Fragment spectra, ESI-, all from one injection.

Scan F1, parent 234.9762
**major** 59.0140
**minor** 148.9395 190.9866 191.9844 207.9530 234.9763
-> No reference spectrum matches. Candidate ion formulas, none certain: C6H4ClN2O6-, score 0.10. Retention 3.2 min. CE 40.

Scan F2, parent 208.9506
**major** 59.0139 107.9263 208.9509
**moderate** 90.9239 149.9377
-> Reads as inorganic or metal-containing ion. Retention 3.2 min. CE 40.

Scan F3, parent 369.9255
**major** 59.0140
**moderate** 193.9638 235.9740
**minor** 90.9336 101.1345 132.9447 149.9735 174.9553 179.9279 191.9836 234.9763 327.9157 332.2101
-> Reads as inorganic or metal-containing ion. Retention 3.2 min. CE 40.

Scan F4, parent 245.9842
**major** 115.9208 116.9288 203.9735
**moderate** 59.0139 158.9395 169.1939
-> Reads as inorganic or metal-containing ion. Retention 3.2 min. CE 40.

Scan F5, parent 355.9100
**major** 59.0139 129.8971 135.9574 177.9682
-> Reads as inorganic or metal-containing ion. Retention 3.3 min. CE 40.

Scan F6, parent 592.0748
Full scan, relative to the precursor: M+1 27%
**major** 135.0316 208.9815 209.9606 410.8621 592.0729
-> Reads as inorganic or metal-containing ion. Retention 3.3 min. CE 40.

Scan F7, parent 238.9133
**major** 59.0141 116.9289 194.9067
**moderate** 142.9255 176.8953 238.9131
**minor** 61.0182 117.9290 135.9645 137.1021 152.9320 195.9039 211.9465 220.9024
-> Reads as inorganic or metal-containing ion. Retention 3.3 min. CE 40.

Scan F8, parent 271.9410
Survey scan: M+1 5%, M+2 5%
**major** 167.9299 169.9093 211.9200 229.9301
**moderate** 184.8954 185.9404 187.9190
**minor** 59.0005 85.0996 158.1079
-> Reads as inorganic or metal-containing ion. Retention 3.3 min. CE 40.

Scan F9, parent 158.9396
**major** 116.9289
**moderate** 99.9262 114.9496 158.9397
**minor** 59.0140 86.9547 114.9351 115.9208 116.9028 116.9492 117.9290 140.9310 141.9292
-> Reads as inorganic or metal-containing ion. Retention 3.3 min. CE 40.

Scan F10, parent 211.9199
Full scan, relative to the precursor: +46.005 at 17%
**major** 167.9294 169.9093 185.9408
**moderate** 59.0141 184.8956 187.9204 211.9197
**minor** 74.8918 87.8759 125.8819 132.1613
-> Reads as inorganic or metal-containing ion. Retention 3.3 min. CE 40.

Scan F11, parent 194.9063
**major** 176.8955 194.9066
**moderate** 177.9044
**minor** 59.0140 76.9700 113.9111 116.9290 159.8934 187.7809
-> Reads as inorganic or metal-containing ion. Retention 3.3 min. CE 40.

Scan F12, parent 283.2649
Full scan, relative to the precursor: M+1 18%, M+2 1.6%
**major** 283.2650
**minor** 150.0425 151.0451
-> Ion formula C18H35O2-; adduct and structure open. Retention 3.3 min. CE 40.

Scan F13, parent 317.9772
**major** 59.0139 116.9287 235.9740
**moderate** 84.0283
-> Likely salt cluster ion: C6H11NO8PNaK-. Retention 3.4 min. CE 40.

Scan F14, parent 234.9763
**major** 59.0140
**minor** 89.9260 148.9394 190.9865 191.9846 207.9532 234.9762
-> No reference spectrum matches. Candidate ion formulas, none certain: C6H4ClN2O6-, score 0.11. Retention 3.4 min. CE 40.

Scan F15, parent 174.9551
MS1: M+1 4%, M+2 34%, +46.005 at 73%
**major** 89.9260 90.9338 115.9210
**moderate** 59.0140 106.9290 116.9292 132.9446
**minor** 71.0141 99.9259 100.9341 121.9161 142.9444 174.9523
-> Reads as inorganic or metal-containing ion. Retention 3.4 min. CE 40.

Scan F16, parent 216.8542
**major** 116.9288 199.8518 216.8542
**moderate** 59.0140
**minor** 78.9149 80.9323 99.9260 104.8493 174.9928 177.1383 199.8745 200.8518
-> Reads as inorganic or metal-containing ion. Retention 3.4 min. CE 40.

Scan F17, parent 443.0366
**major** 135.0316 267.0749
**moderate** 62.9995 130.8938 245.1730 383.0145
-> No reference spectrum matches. Candidate ion formulas, none certain: C14H20ClN2O8S2-, score 0.13. Neutral losses: C2H4O2 to 383.0145. Retention 3.4 min. CE 40.

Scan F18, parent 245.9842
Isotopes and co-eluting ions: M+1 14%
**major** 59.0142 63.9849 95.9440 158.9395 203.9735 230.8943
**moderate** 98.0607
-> Reads as inorganic or metal-containing ion. Retention 3.5 min. CE 40.

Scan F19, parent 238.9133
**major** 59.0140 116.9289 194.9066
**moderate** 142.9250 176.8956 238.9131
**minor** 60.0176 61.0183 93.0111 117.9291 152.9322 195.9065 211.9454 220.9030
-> Reads as inorganic or metal-containing ion. Retention 3.5 min. CE 40.

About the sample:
Instrument: Thermo Q Exactive HF hybrid Orbitrap
Preparation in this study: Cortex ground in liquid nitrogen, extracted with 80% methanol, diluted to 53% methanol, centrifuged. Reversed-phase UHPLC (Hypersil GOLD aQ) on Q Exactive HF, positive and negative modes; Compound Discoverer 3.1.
Run type: pooled QC
Sample: material: Brain cortex; chromatography: Reversed phase; Thermo Hypersil GOLD aQ (100 x 2.1mm,1.9um)
Title: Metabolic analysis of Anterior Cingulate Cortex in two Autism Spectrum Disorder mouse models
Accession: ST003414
